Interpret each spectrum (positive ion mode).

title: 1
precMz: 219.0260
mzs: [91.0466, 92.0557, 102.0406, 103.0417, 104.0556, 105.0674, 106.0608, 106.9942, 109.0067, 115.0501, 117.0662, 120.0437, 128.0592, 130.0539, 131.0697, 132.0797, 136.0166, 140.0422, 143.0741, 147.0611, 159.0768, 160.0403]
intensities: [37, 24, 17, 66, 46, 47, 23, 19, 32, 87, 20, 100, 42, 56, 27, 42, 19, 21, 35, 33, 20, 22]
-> Ranked ion formulas (unconfirmed): C7H11N2O2S2+, score 0.08. Retention time: 11.3 min.

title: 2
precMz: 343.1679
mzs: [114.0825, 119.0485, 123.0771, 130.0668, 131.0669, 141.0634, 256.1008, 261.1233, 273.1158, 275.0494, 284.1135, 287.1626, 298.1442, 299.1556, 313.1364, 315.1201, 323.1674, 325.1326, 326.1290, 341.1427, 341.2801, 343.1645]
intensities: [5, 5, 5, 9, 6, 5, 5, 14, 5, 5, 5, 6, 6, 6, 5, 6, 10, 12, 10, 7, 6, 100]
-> Precursor loses CH3NO to 298.1442. Retention time: 11.4 min.

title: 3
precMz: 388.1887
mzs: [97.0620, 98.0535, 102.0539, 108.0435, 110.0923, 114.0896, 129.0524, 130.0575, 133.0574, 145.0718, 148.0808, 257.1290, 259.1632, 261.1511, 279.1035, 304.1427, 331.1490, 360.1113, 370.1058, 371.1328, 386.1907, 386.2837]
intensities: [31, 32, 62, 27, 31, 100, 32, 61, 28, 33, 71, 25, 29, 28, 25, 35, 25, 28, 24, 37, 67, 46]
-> By mass alone: 102.0539 C4H8NO2+. Retention time: 11.5 min.

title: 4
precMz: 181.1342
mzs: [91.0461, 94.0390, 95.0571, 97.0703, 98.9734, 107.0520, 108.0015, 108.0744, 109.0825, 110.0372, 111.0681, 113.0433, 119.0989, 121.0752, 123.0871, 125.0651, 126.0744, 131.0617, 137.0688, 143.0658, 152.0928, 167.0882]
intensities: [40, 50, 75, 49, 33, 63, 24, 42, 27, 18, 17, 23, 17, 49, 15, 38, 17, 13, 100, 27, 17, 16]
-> Tentative composition C10H17N2O+. Some main peaks are unassigned, so the spectrum may be mixed. Retention time: 11.6 min.

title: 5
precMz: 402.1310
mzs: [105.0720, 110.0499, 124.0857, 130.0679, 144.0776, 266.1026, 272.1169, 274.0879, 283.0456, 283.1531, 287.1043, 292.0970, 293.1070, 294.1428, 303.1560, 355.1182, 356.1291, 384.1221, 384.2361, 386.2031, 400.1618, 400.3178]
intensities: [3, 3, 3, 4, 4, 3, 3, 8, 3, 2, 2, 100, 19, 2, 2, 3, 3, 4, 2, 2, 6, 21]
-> Ranked ion formulas (unconfirmed): C16H24N3O7S+, score 0.10. Retention time: 11.6 min.

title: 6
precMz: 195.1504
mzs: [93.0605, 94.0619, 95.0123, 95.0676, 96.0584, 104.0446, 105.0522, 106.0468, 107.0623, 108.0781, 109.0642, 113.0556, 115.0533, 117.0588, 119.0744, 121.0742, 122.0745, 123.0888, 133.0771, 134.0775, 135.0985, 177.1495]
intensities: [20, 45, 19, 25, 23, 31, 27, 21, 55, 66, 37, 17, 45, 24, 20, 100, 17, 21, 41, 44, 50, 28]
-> Tentative composition C11H19N2O+. This scan alone may not settle the call. Some main peaks are unassigned, so the spectrum may be mixed. Retention time: 11.7 min.

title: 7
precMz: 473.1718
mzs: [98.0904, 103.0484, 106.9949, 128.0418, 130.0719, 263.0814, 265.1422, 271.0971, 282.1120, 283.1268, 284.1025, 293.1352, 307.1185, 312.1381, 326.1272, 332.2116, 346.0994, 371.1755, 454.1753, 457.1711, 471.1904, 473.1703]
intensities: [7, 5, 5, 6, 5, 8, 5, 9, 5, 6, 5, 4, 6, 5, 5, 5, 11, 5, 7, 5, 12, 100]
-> By mass alone: 103.0484 C3H7N2O2+. Retention time: 11.8 min.

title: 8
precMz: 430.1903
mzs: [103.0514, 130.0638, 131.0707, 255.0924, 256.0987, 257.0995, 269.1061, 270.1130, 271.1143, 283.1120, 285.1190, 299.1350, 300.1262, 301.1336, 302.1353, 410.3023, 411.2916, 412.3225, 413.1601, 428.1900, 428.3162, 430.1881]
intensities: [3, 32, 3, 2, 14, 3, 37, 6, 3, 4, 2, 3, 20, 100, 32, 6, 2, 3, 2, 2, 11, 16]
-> Ranked ion formulas (unconfirmed): C20H32NO7S+, score 0.24. Retention time: 11.9 min.

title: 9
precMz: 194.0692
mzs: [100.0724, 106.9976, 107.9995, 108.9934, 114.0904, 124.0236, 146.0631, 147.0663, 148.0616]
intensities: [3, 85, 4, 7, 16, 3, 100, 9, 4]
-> Ranked ion formulas (unconfirmed): C7H16NOS2+, score 0.10. Retention time: 12.1 min.

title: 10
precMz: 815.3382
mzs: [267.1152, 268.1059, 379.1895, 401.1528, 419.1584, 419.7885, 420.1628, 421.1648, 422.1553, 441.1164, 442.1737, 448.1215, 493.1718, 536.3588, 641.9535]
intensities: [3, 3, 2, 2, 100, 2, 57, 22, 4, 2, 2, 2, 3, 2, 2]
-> C38H56N4NaO10S2+; most likely C19H28N2O5S as [2M+Na]+. No structure assigned. This ion alone may not settle the call. Estimated probability 0.82. Retention time: 12.3 min.

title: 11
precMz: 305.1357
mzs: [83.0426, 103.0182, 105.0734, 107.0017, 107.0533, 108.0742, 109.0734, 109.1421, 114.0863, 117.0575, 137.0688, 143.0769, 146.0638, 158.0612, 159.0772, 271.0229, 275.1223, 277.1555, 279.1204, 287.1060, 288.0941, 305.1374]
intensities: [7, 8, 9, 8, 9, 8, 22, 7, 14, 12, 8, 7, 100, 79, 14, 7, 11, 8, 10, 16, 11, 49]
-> Precursor loses CH2O to 275.1223, C6H10O4 to 159.0772. Retention time: 12.4 min.

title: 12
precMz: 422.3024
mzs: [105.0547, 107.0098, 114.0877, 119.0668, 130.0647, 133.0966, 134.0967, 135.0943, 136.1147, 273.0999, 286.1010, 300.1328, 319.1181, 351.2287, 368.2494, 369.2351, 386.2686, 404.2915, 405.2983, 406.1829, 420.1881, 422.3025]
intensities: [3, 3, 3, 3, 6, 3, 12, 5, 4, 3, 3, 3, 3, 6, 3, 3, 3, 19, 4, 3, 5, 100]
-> Ranked ion formulas (unconfirmed): C23H40N3O4+, score 0.47. Precursor loses H2O to 404.2915. Retention time: 12.6 min.

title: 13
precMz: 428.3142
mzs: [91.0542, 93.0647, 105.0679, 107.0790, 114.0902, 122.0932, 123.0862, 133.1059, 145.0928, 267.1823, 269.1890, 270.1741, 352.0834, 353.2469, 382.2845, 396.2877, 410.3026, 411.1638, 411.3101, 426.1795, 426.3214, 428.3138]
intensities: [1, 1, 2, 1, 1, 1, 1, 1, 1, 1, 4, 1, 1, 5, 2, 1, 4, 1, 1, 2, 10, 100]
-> Precursor loses H2O to 410.3026, CH4O to 396.2877. Retention time: 12.6 min.

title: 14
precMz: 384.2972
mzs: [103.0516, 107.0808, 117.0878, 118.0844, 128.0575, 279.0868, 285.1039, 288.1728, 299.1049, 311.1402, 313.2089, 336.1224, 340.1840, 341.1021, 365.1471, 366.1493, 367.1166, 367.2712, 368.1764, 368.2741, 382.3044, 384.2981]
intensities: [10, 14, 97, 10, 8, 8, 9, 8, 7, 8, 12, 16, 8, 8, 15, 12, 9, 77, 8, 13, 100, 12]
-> Precursor loses NH3 to 367.2712. By mass alone: 118.0844 C5H12NO2+. Retention time: 12.6 min.

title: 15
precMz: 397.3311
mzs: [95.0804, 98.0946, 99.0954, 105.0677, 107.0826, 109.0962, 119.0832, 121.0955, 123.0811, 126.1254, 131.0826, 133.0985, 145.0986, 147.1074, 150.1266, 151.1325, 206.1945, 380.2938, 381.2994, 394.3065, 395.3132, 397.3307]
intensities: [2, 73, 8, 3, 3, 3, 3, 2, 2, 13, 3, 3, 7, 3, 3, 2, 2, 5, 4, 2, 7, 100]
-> By mass alone: 126.1254 C8H16N+, 98.0946 C6H12N+. Retention time: 12.7 min.

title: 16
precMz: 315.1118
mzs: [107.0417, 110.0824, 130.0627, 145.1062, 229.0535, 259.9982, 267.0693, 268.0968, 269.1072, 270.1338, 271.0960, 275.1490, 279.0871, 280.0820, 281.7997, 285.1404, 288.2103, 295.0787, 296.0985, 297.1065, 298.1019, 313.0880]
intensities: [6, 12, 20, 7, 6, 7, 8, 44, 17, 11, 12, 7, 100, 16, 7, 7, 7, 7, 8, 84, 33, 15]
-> Precursor loses 2 H2O to 279.0871, CH2O2 to 269.1072. Retention time: 12.8 min.

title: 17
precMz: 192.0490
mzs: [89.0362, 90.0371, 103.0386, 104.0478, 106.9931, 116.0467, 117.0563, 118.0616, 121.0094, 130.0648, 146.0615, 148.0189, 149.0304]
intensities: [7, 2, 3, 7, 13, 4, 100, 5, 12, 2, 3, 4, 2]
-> Ranked ion formulas (unconfirmed): C10H10NOS+, score 0.74. The first would be C10H9NOS as [M+H]+. Assuming C10H10NOS+: main product ions: 121.0094 C7H5S+, 104.0478 C7H6N+. Retention time: 12.9 min.

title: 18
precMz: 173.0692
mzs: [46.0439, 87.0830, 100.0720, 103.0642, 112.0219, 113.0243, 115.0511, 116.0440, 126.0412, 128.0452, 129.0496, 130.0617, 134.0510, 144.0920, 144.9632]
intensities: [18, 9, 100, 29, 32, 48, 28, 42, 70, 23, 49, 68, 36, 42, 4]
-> Precursor loses HNCO to 130.0617. By mass alone: 113.0243 C5H5O3+. Retention time: 12.9 min.

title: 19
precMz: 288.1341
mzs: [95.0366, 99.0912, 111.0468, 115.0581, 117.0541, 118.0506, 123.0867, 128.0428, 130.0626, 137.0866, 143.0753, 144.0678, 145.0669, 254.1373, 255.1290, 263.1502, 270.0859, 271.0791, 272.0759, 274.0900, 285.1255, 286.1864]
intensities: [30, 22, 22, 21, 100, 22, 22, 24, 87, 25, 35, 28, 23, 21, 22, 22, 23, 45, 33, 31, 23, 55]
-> By mass alone: 99.0912 C5H11N2+. Retention time: 13.0 min.

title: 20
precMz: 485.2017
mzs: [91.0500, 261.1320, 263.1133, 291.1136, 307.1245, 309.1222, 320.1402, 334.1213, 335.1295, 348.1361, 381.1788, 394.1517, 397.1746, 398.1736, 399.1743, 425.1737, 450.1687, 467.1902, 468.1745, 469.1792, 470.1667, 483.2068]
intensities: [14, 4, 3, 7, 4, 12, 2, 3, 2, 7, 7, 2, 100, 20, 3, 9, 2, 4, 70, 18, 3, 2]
ion: ["C2H7N2O2+", null, null, null, null, "C18H17N2O3+", null, null, null, null, null, null, null, null, null, "C23H25N2O6+", null, "C24H27N4O6+", "C24H26N3O7+", null, null, null]
-> Tentative composition C24H29N4O7+. Estimated probability 0.51. Retention time: 13.1 min.

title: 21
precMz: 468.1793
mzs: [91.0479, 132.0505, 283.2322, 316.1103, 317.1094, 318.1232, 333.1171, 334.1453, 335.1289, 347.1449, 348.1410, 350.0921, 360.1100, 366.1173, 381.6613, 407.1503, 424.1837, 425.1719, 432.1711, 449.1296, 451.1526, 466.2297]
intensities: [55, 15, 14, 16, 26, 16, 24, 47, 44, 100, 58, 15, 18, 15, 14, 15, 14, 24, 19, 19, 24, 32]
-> Ranked ion formulas (unconfirmed): C21H30N3O7S+, score 0.40; C24H26N3O7+, score 0.12; C17H30N3O12+, score 0.11. Precursor loses NH3 to 451.1526, HNCO to 425.1719, CO2 to 424.1837. Retention time: 13.1 min.

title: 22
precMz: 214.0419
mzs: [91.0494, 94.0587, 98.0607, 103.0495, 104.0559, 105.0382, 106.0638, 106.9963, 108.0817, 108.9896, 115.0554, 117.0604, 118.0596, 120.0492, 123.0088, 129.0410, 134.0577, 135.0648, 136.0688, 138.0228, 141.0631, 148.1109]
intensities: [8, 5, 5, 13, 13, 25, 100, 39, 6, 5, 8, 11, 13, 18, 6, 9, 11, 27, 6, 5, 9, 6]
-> Unknown. Retention time: 13.1 min.

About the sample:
Species: Bacteria (unidentified marine isolate)
Instrument: micrOTOF-Q II
Study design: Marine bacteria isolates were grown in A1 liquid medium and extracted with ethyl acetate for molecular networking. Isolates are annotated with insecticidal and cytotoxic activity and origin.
Sample metadata: material: bacterial culture extract; insecticidal activity class: C; medium: A1 liquid medium; method: C18 reverse phase, ESI positive, micrOTOF-Q II; extract: ethyl acetate
Dataset: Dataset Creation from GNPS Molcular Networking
